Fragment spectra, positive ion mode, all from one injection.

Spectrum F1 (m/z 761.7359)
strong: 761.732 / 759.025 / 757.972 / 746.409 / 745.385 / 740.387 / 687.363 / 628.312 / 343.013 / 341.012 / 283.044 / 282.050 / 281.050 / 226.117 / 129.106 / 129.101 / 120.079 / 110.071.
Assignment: Likely multiply charged ion. This ion alone may not settle the call. The spectrum may be mixed. It comes off at 889 s. Energy setting: 15.

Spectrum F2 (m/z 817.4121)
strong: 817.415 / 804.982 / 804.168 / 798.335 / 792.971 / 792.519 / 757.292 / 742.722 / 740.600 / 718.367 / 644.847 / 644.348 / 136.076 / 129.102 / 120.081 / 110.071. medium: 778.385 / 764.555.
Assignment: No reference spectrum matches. Formula: undetermined. By mass alone: 129.102 C6H13N2O+, 120.081 C8H10N+. Commonly read as 120.081 (phenylalanine immonium), though other structures fit. The spectrum may be mixed. It comes off at 892 s. Energy setting: 15.

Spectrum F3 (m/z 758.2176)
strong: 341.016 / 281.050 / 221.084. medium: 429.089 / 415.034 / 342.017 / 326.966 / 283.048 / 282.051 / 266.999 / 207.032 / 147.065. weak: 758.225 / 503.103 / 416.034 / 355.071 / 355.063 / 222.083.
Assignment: Likely siloxane background ion. The spectrum may be mixed. It comes off at 903 s. Energy setting: 15.

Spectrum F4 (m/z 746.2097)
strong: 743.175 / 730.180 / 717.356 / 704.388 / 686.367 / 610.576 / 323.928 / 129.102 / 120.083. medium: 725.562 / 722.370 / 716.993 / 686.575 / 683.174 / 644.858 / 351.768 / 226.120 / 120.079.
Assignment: Likely multiply charged ion. This ion alone may not settle the call. The spectrum may be mixed. It comes off at 904 s. Energy setting: 15.

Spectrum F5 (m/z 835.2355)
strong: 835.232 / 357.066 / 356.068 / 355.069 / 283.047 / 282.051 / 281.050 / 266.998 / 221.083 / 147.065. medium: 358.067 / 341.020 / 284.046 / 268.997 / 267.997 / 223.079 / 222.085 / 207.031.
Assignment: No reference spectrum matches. Formula: undetermined. By mass alone: 147.065 C6H11O4+. The spectrum may be mixed. It comes off at 912 s. Energy setting: 15.

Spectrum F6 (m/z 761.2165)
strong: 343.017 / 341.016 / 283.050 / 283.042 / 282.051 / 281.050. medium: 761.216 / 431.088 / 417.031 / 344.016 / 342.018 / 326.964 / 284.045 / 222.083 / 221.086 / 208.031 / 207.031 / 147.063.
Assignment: Likely siloxane background ion. A better scan would help confirm this. The spectrum may be mixed. It comes off at 912 s. Energy setting: 15.

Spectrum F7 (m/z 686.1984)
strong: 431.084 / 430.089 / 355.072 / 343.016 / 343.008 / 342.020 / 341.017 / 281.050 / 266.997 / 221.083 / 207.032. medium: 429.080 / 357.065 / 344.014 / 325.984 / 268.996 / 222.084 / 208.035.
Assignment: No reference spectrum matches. Formula: undetermined. The spectrum may be mixed. It comes off at 913 s. Energy setting: 15.

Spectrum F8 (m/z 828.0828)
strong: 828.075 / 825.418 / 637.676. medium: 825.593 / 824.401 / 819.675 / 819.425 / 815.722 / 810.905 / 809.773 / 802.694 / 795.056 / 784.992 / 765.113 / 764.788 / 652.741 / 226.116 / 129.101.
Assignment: Likely multiply charged ion. This ion alone may not settle the call. The spectrum may be mixed. It comes off at 913 s. Energy setting: 15.

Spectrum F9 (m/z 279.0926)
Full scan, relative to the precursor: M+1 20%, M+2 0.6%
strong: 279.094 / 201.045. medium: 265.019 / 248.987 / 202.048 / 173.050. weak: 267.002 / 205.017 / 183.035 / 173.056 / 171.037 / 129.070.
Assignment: Tentatively Triphenylphosphine oxide, O=P(c1ccccc1)(c1ccccc1)c1ccccc1 (C18H15OP, [M+H]+). Class: Benzene and substituted derivatives. A better scan would help confirm this. It comes off at 918 s. Energy setting: 15.
Fragment ions: 201.045: C12H10OP+ (C6H6 lost); 279.094: precursor
Chance of each structure for C18H15OP [M+H]+: 52% Triphenylphosphine oxide, O=P(c1ccccc1)(c1ccccc1)c1ccccc1; 48% not listed

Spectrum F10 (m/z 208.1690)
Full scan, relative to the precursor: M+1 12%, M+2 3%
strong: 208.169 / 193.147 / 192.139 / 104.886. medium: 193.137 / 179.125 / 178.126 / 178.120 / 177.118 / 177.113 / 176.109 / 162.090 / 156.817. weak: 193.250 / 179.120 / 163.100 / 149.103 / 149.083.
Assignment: Best ion formula, uncertain: C13H22NO+. A better scan would help confirm this. It comes off at 923 s. Energy setting: 15.

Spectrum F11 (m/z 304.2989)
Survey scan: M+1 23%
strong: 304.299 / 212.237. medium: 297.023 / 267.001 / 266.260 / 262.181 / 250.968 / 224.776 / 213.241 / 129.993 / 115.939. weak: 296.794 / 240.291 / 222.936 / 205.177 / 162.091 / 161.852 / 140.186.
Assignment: [M]+ of C21H38N; a weak lead is Benzododecinium, CCCCCCCCCCCC[N+](C)(C)Cc1ccccc1 or something close to it. It comes off at 924 s. Energy setting: 15.

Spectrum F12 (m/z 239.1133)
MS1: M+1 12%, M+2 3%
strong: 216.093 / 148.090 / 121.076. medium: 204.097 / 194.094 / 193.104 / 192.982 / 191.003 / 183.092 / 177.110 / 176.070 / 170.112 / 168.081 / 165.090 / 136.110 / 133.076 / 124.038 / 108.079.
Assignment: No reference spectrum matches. Formula: undetermined. By mass alone: 133.076 C8H9N2+, 121.076 C7H9N2+. It comes off at 924 s. Energy setting: 15.

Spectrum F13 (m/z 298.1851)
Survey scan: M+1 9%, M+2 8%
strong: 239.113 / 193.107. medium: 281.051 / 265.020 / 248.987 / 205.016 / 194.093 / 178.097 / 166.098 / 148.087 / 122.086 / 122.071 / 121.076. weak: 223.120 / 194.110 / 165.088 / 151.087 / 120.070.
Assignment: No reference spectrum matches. Tentative formulas, best first: C12H28NO7+ (31% of fragment height). Neutral losses: C3H9N to 239.113. By mass alone: 122.071 C6H8N3+, 121.076 C7H9N2+. It comes off at 926 s. Energy setting: 15.

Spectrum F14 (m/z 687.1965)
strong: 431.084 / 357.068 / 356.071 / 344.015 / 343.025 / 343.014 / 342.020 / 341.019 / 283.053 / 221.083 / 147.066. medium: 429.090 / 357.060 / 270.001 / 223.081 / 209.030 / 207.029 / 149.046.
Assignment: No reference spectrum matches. Formula: undetermined. By mass alone: 149.046 C6H5N4O+, 147.066 C7H7N4+. The spectrum may be mixed. It comes off at 926 s. Energy setting: 15.

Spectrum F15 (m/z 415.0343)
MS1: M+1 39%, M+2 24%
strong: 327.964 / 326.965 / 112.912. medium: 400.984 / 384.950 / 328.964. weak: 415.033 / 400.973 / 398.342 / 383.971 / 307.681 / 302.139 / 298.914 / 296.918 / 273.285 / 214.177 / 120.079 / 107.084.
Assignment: Likely inorganic or metal-containing ion. A better scan would help confirm this. It comes off at 933 s. Energy setting: 15.

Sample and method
Instrument: Waters SYNAPT G2-S
